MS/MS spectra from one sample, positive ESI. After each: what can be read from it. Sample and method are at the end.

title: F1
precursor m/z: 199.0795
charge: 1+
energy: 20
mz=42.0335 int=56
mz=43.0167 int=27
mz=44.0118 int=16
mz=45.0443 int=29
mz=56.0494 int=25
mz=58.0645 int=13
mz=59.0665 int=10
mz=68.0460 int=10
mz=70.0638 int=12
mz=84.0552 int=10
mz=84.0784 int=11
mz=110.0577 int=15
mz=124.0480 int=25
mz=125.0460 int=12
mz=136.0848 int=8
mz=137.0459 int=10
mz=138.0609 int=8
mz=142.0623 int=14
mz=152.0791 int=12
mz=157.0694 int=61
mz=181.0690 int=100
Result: Ion formula probably C7H11N4O3+. A better scan would help confirm this. (p = 0.83). Observed at 2.1 min.
Assigned peaks: 181.0690 C7H9N4O2+ (loss of H2O) | 157.0694 C5H9N4O2+ (loss of C2H2O) | 137.0459 C5H5N4O+ (loss of C2H6O2) | 125.0460 C4H5N4O+ (loss of C3H6O2) | 124.0480 C5H6N3O+ (loss of C2H5NO2) | 84.0552 C3H6N3+ (loss of C4H5NO3) | 70.0638 C4H8N+ (loss of C3H3N3O3) | 58.0645 C3H8N+ (loss of C4H3N3O3) | 56.0494 C3H6N+ (loss of C4H5N3O3) | 44.0118 CH2NO+ (loss of C6H9N3O2) | 43.0167 C2H3O+ (loss of C5H8N4O2) | 42.0335 C2H4N+ (loss of C5H7N3O3)
Chance of each structure for C7H10N4O3 [M+H]+: 5-Acetylamino-6-amino-3-methyluracil, CC(=O)Nc1c(N)[nH]c(=O)n(C)c1=O 0.15 | 6-Amino-5-formamido-1,3-dimethyluracil, Cn1c(N)c(NC=O)c(=O)n(C)c1=O 0.04 | 6-amino-5[N-methylformylamino]-1-methyluracil, CC(=O)Nc1c(O)nc(=O)n(C)c1N 0.03 | other 0.78

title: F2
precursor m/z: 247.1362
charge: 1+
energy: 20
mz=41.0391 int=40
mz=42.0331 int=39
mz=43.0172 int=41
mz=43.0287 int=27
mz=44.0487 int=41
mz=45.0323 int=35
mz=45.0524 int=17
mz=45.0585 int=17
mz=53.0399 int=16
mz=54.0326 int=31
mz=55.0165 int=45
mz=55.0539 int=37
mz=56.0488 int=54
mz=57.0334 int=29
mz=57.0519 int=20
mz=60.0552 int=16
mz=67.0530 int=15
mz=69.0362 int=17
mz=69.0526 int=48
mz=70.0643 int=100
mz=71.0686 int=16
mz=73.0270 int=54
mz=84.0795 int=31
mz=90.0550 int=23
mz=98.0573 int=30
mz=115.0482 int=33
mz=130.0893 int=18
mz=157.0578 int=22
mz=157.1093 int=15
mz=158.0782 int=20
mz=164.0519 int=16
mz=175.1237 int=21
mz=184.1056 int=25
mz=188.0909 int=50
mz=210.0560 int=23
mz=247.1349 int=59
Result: Small ions: 115.0482 C4H7N2O2+, 90.0550 C3H8NO2+, 84.0795 C5H10N+, 73.0270 C3H5O2+, 57.0334 C3H5O+, 55.0539 C4H7+, 55.0165 C3H3O+, 54.0326 C3H4N+, 53.0399 C4H5+, 45.0323 C2H5O+, 44.0487 C2H6N+, 43.0172 C2H3O+, 42.0331 C2H4N+, 41.0391 C3H5+. Formula: undetermined. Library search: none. Observed at 2.1 min.

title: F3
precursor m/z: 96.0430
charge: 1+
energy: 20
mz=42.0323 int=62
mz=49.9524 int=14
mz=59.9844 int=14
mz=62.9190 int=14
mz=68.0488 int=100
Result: Ion formula probably C5H6NO+. (p = 0.60). Observed at 2.1 min.
Assigned peaks: 68.0488 C4H6N+ (loss of CO) | 42.0323 C2H4N+ (loss of C3H2O)
Chance of each structure for C5H5NO [M+H]+: 1H-Pyrrole-2-carbaldehyde, O=Cc1ccc[nH]1 0.35 | other 0.65

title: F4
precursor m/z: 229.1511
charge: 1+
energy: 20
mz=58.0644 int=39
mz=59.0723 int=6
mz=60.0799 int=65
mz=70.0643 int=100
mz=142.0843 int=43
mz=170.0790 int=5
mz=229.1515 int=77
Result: Ion formula probably C11H21N2O3+. (p = 0.65). Observed at 2.1 min.
Assigned peaks: 229.1515 C11H21N2O3+ precursor | 170.0790 C8H12NO3+ (loss of C3H9N) | 142.0843 C7H12NO2+ (loss of C4H9NO) | 70.0643 C4H8N+ (loss of C7H13NO3) | 60.0799 C3H10N+ (loss of C8H11NO3) | 58.0644 C3H8N+ (loss of C8H13NO3)

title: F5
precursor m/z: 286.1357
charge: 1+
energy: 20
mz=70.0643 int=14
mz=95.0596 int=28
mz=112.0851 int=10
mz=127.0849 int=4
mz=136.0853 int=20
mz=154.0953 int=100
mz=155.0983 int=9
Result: Likely formula C12H19N3O5 ([M+H]+, ion C12H20N3O5+). (p = 0.77). Observed at 2.1 min.
Assigned peaks: 154.0953 C7H12N3O+ (loss of C5H8O4) | 136.0853 C7H10N3+ (loss of C5H10O5) | 127.0849 C6H11N2O+ (loss of C6H9NO4) | 112.0851 C5H10N3+ (loss of C7H10O5) | 95.0596 C5H7N2+ (loss of C7H13NO5) | 70.0643 C4H8N+
Chance of each structure for C12H19N3O5 [M+H]+: CC(=O)NCCc1cn(C2OC(CO)C(O)C2O)cn1 (in silico) 0.17 | other 0.83

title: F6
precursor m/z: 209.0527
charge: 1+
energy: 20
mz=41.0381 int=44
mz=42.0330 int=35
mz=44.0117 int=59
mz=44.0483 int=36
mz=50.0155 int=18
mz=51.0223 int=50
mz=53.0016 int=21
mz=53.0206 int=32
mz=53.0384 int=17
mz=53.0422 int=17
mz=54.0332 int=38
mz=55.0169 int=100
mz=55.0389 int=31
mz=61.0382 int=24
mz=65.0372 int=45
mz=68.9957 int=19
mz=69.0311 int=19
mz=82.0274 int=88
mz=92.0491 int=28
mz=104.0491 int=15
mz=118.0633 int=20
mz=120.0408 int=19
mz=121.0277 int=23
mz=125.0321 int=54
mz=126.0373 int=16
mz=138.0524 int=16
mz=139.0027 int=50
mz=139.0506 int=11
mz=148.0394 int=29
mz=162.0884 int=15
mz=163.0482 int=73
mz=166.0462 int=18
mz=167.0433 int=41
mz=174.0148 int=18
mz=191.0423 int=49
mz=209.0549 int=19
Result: Likely formula C9H8N2O4 ([M+H]+, ion C9H9N2O4+). A better scan would help confirm this. (p = 0.83). Observed at 2.1 min.
Assigned peaks: 209.0549 C9H9N2O4+ precursor | 191.0423 C9H7N2O3+ (loss of H2O) | 167.0433 C7H7N2O3+ (loss of C2H2O) | 163.0482 C8H7N2O2+ (loss of CH2O2) | 148.0394 C8H6NO2+ (loss of CH3NO2) | 139.0506 C6H7N2O2+ (loss of C3H2O2) | 138.0524 C7H8NO2+ (loss of C2HNO2) | 125.0321 C5H5N2O2+ (loss of C4H4O2) | 121.0277 C7H5O2+ (loss of C2H4N2O2) | 118.0633 C8H8N+ (loss of CHNO4) | 104.0491 C7H6N+ (loss of C2H3NO4) | 92.0491 C6H6N+ (loss of C3H3NO4) | 82.0274 C4H4NO+ (loss of C5H5NO3) | 68.9957 C3HO2+ (loss of C6H8N2O2) | 65.0372 C5H5+ (loss of C4H4N2O4) | 55.0169 C3H3O+ (loss of C6H6N2O3) | 54.0332 C3H4N+ (loss of C6H5NO4) | 53.0384 C4H5+ (loss of C5H4N2O4) | 53.0016 C3HO+ (loss of C6H8N2O3) | 51.0223 C4H3+ (loss of C5H6N2O4) | 44.0117 CH2NO+ (loss of C8H7NO3) | 42.0330 C2H4N+ (loss of C7H5NO4) | 41.0381 C3H5+ (loss of C6H4N2O4)

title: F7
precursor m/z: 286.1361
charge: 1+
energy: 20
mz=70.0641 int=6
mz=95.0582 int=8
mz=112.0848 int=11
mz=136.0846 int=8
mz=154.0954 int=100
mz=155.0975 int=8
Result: Likely formula C12H19N3O5 ([M+H]+, ion C12H20N3O5+). (p = 0.77). Observed at 2.1 min.
Assigned peaks: 154.0954 C7H12N3O+ (loss of C5H8O4) | 136.0846 C7H10N3+ (loss of C5H10O5) | 112.0848 C5H10N3+ (loss of C7H10O5) | 95.0582 C5H7N2+ (loss of C7H13NO5) | 70.0641 C4H8N+
Chance of each structure for C12H19N3O5 [M+H]+: CC(=O)NCCc1cn(C2OC(CO)C(O)C2O)cn1 (in silico) 0.17 | other 0.83

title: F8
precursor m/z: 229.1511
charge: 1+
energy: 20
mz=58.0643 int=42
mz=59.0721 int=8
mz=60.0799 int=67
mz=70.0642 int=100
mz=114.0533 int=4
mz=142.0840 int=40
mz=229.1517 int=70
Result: Ion formula probably C11H21N2O3+. (p = 0.65). Observed at 2.1 min.
Assigned peaks: 229.1517 C11H21N2O3+ precursor | 142.0840 C7H12NO2+ (loss of C4H9NO) | 114.0533 C5H8NO2+ (loss of C6H13NO) | 70.0642 C4H8N+ (loss of C7H13NO3) | 60.0799 C3H10N+ (loss of C8H11NO3) | 58.0643 C3H8N+ (loss of C8H13NO3)

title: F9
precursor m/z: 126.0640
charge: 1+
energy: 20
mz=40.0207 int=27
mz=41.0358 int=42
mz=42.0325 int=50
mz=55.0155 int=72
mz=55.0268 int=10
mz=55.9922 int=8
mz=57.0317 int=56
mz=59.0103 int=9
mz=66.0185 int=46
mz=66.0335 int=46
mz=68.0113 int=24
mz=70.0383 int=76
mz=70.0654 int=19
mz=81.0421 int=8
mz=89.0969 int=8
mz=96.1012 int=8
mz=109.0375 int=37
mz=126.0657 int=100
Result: Likely formula C5H7N3O ([M+H]+, ion C5H8N3O+). A better scan would help confirm this. (p = 0.76). Observed at 2.2 min.
Assigned peaks: 126.0657 C5H8N3O+ precursor | 109.0375 C5H5N2O+ (loss of NH3) | 70.0654 C4H8N+ (loss of CN2O) | 68.0113 C3H2NO+ (loss of C2H6N2) | 66.0335 C4H4N+ (loss of CH4N2O) | 42.0325 C2H4N+ (loss of C3H4N2O)
Chance of each structure for C5H7N3O [M+H]+: 1-Methylcytosine, Cn1ccc(N)nc1=O 0.23 | 3-Methylcytosine, Cn1c(N)ccnc1=O 0.03 | other 0.74

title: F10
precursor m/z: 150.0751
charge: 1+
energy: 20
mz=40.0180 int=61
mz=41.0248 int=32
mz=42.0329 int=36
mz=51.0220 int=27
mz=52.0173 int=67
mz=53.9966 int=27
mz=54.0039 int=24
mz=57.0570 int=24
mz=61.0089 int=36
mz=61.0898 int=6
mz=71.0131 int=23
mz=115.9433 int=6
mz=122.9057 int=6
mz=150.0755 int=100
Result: Ion formula probably C5H12NO4+. (p = 0.79). Observed at 2.2 min.
Assigned peaks: 150.0755 C5H12NO4+ precursor | 71.0131 C3H3O2+ (loss of C2H9NO2) | 53.9966 C2NO+ (loss of C3H12O3) | 52.0173 C3H2N+ (loss of C2H10O4) | 51.0220 C4H3+ (loss of CH9NO4) | 42.0329 C2H4N+ (loss of C3H8O4) | 40.0180 C2H2N+ (loss of C3H10O4)

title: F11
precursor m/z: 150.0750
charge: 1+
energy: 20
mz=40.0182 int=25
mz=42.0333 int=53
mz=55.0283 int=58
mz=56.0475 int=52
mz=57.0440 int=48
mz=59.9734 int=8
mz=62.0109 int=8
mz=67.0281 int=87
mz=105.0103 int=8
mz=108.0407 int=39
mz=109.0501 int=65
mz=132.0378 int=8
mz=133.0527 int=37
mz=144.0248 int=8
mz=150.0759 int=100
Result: Ion formula probably C6H8N5+. (p = 0.77). Observed at 2.2 min.
Assigned peaks: 150.0759 C6H8N5+ precursor | 109.0501 C4H5N4+ (loss of C2H3N) | 67.0281 C3H3N2+ (loss of C3H5N3) | 57.0440 C2H5N2+ (loss of C4H3N3) | 56.0475 C3H6N+ (loss of C3H2N4) | 55.0283 C2H3N2+ (loss of C4H5N3) | 42.0333 C2H4N+ (loss of C4H4N4) | 40.0182 C2H2N+ (loss of C4H6N4)

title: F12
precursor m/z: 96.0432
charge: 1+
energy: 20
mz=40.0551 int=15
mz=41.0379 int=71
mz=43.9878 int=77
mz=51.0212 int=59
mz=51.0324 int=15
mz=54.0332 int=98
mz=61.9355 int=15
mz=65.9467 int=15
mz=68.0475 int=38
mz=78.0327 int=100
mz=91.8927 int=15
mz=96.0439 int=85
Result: Likely formula C5H5NO ([M+H]+, ion C5H6NO+). (p = 0.77). Observed at 2.2 min.
Assigned peaks: 96.0439 C5H6NO+ precursor | 78.0327 C5H4N+ (loss of H2O) | 68.0475 C4H6N+ (loss of CO) | 54.0332 C3H4N+ (loss of C2H2O) | 51.0212 C4H3+ (loss of CH3NO) | 41.0379 C3H5+ (loss of C2HNO)

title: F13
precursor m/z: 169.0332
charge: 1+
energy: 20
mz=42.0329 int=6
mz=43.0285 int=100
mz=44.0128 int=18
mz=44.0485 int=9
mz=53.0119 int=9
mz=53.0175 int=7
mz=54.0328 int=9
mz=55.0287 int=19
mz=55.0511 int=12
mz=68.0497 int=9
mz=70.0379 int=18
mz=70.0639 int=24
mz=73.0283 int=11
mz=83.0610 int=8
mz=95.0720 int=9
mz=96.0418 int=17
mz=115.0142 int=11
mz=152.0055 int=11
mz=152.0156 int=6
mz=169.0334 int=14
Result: [M+H]+ of C5H4N4O3, probably Uric acid, O=c1[nH]c(=O)c2[nH]c(O)nc2[nH]1. A better scan would help confirm this. (p = 0.81). Observed at 2.2 min.
Assigned peaks: 169.0334 C5H5N4O3+ precursor | 115.0142 C3H3N2O3+ (loss of C2H2N2) | 73.0283 C3H5O2+ (loss of C2N4O) | 55.0287 C2H3N2+ (loss of C3H2N2O3) | 54.0328 C3H4N+ (loss of C2HN3O3) | 53.0119 C2HN2+ (loss of C3H4N2O3) | 44.0128 CH2NO+ (loss of C4H3N3O2) | 42.0329 C2H4N+ (loss of C3HN3O3)
Chance of each structure for C5H4N4O3 [M+H]+: Uric acid, O=c1[nH]c(=O)c2[nH]c(O)nc2[nH]1 0.81 | other 0.19

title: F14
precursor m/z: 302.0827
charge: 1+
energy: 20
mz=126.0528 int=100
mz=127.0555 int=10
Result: Ion formula probably C12H16NO8+. (p = 0.82). Observed at 2.2 min.
Assigned peaks: 126.0528 C6H8NO2+ (loss of C6H8O6)

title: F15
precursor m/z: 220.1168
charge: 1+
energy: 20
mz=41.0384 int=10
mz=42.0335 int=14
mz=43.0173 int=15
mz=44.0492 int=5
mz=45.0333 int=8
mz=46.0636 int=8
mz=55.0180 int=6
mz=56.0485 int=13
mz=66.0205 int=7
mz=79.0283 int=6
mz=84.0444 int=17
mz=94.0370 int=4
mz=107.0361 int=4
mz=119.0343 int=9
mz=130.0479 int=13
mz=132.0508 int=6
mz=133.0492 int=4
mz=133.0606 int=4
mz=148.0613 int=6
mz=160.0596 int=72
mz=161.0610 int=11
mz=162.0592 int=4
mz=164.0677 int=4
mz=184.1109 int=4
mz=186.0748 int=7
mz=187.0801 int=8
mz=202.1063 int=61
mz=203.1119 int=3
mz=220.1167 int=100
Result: Tentatively Zeatin, CC(=CCNc1nc[nH]c2ncnc1-2)CO or a related isomer (C10H13N5O, [M+H]+). Likely class: Imidazopyrimidines. (p = 0.51). Observed at 2.2 min.
Assigned peaks: 220.1167 C10H14N5O+ precursor | 202.1063 C10H12N5+ (loss of H2O) | 186.0748 C9H8N5+ (loss of CH6O) | 160.0596 C7H6N5+ (loss of C3H8O) | 148.0613 C6H6N5+ (loss of C4H8O) | 133.0492 C6H5N4+ (loss of C4H9NO) | 119.0343 C5H3N4+ (loss of C5H11NO) | 84.0444 C4H6NO+ (loss of C6H8N4) | 79.0283 C4H3N2+ (loss of C6H11N3O) | 56.0485 C3H6N+ (loss of C7H8N4O) | 55.0180 C3H3O+ (loss of C7H11N5) | 46.0636 C2H8N+ (loss of C8H6N4O) | 45.0333 C2H5O+ (loss of C8H9N5) | 44.0492 C2H6N+ (loss of C8H8N4O) | 43.0173 C2H3O+ (loss of C8H11N5) | 42.0335 C2H4N+ (loss of C8H10N4O) | 41.0384 C3H5+ (loss of C7H9N5O)
Chance of each structure for C10H13N5O [M+H]+: Zeatin, CC(=CCNc1nc[nH]c2ncnc1-2)CO 0.44 | 1-(6-amino-7H-purin-2-yl)-3-methylbut-2-en-1-ol, CC(C)=CC(O)c1nc(N)c2[nH]cnc2n1 0.10 | C=C(C)C(O)CNc1ncnc2nc[nH]c12 (in silico) 0.04 | CC(C)C1Nc2c3ncnc-3ncn2C1O (in silico) 0.03 | other 0.39

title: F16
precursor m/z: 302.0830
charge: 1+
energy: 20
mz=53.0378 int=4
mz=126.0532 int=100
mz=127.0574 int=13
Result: Ion formula probably C12H16NO8+. (p = 0.82). Observed at 2.2 min.
Assigned peaks: 126.0532 C6H8NO2+ (loss of C6H8O6) | 53.0378 C4H5+

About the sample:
Sample origin: Homo sapiens
MS platform: Bruker TIMS tof MS
Sample: material: urine; extract: FASP filtrate; chromatography: Reversed phase; Bruker Intensity Solo 1.8 C18-2 (2.1 × 100 mm 1.8 μm 90 Å); sample source: Urine
Project: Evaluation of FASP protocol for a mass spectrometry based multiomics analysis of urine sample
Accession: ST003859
